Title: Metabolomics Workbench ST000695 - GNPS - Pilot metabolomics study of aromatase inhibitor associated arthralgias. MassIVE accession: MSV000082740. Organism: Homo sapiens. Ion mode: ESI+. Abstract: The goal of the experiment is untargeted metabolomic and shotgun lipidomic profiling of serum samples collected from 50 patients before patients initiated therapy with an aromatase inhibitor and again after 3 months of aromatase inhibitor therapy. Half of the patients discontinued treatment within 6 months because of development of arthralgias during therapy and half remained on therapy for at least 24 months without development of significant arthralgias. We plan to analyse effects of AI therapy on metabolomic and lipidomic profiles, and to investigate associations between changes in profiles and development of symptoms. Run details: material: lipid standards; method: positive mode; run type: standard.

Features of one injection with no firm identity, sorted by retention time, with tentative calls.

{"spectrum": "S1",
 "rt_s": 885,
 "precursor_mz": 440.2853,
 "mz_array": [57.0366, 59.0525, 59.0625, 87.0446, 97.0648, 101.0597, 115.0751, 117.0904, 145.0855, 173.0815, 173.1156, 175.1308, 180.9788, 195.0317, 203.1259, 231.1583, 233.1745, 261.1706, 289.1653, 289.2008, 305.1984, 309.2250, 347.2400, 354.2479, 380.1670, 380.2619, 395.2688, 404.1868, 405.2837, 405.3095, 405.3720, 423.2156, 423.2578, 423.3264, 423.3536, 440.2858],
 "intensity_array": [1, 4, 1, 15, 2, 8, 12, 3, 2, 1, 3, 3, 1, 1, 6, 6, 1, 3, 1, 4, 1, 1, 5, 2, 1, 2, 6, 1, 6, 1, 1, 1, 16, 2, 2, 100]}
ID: Neutral losses: NH3 to 423.2578. Small ions: 87.0446 C4H7O2+.

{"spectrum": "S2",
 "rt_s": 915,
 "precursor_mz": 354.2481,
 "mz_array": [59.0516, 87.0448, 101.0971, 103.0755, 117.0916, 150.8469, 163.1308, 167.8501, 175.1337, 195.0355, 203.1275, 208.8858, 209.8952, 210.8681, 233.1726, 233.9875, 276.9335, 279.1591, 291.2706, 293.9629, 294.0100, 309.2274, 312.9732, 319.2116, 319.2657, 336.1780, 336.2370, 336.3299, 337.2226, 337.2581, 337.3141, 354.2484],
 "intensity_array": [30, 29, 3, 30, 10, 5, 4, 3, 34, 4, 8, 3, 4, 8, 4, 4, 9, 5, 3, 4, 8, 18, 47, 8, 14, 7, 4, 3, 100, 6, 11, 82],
 "ann": ["", "C4H7O2+", "", "C5H11O2+", "C6H13O2+", "", "", "", "C9H19O3+", "", "", "", "", "", "", "", "", "", "", "", "", "C15H33O6+", "", "C16H31O6+", "", "", "C16H34NO6+", "", "C16H33O7+", "", "", "C16H36NO7+ (precursor)"]}
ID: Tentative composition C16H36NO7+. This spectrum alone may not be enough to confirm it.

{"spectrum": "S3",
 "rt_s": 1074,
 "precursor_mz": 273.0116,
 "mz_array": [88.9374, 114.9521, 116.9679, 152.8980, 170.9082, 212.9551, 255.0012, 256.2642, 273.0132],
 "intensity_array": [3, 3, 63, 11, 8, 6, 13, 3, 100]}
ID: Reads as inorganic or metal-containing ion.

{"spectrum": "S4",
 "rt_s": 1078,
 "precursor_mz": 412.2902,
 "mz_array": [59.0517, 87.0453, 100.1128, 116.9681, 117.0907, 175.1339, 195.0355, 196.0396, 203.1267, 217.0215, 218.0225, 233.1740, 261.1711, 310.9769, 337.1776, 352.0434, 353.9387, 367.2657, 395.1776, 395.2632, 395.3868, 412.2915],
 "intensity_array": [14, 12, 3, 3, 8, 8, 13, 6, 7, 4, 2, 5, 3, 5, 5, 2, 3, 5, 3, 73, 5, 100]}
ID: Formula candidates: C19H42NO8+ 0.61. If right, neutral C19H38O8, [M+NH4]+. Under C19H42NO8+: peaks explained: 395.2632 C19H39O8+, 233.1740 C12H25O4+, 203.1267 C10H19O4+, 175.1339 C9H19O3+, 117.0907 C6H13O2+, 87.0453 C4H7O2+. Neutral losses: NH3 to 395.2632.

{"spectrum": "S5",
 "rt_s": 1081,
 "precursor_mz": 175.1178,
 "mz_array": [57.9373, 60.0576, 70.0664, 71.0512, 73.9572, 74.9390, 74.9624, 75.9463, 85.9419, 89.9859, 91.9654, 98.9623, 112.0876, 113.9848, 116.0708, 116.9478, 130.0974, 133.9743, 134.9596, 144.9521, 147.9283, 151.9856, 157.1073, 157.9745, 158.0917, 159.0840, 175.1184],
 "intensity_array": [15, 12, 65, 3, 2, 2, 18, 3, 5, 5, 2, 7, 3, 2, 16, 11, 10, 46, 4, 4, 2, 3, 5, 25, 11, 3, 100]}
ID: [M+H]+ of C6H14N4O2; a weak lead is Arginine, NC(N)=NCCCC(N)C(=O)O or something close to it.

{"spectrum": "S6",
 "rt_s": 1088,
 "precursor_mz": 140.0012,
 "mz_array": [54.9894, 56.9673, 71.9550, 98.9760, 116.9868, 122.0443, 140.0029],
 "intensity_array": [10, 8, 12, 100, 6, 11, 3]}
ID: Reads as inorganic or metal-containing ion.

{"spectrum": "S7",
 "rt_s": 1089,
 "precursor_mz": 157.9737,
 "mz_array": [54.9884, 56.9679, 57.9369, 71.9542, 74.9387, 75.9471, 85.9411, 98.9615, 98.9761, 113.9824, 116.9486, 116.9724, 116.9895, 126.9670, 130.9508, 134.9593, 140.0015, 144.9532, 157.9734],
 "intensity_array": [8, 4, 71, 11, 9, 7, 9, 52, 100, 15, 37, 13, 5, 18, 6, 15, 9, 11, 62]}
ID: Reads as inorganic or metal-containing ion.

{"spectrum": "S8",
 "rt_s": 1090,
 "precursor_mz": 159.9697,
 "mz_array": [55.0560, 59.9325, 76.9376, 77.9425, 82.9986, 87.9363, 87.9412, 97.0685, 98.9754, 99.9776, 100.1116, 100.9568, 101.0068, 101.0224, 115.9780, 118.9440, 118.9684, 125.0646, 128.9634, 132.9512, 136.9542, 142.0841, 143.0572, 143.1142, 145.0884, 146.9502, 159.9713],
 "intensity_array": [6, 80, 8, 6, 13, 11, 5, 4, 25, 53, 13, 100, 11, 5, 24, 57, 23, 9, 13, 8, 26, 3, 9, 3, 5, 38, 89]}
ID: Reads as inorganic or metal-containing ion.

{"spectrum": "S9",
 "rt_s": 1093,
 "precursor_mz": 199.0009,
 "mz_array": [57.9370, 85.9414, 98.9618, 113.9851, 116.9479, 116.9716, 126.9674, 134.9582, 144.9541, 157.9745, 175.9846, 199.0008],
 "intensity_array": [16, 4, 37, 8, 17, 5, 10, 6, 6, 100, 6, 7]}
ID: Reads as inorganic or metal-containing ion.

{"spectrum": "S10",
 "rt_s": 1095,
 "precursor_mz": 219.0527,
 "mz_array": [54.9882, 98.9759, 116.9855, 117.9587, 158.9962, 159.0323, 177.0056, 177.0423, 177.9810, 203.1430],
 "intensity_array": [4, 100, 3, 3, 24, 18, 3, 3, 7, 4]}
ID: Reads as metal adduct ion.

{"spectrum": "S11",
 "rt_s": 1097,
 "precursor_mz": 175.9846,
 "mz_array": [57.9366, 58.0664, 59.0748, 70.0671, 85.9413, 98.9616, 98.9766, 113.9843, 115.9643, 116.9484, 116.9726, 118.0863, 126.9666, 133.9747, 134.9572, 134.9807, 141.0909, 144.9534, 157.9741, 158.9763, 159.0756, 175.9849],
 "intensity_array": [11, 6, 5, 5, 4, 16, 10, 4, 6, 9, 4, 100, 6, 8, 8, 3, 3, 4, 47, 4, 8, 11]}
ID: Reads as inorganic or metal-containing ion.

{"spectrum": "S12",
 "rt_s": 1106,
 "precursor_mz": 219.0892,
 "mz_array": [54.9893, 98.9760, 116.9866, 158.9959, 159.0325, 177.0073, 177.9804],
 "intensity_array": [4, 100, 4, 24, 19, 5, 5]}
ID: Reads as metal adduct ion.
